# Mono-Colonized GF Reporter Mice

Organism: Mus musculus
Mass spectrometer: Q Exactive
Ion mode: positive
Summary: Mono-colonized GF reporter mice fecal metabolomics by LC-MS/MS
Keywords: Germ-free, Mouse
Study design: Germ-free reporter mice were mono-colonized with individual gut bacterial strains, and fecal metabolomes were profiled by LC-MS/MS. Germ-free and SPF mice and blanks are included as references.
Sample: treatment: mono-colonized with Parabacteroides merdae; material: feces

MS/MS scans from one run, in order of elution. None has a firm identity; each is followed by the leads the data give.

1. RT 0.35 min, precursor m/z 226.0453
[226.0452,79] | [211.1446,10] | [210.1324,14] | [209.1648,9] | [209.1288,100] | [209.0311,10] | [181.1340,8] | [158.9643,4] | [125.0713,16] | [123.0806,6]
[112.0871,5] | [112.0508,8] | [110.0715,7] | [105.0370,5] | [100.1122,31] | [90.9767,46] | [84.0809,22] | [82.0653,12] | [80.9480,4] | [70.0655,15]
Fragments with one fitting formula: 112.0508 C4H6N3O+. No formula scored well. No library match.

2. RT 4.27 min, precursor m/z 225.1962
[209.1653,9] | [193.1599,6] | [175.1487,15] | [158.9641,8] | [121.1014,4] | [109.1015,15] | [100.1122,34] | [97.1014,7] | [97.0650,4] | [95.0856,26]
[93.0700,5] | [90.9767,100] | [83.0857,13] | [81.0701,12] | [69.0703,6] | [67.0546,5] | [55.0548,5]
Ion formula probably C13H25N2O+. This spectrum alone may not be enough to confirm it.

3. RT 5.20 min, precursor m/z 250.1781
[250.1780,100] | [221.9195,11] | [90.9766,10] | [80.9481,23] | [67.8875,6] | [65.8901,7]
Composition C13H25NNaO2+; not identified further. This ion alone may not settle the call.

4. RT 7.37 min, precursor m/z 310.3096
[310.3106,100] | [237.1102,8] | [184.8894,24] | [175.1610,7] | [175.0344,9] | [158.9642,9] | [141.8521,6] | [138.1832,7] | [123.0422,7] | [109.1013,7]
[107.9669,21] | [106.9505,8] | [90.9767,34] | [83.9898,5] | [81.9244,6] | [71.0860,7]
Fragments with one fitting formula: 109.1013 C8H13+, 71.0860 C5H11+. No formula scored well. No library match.
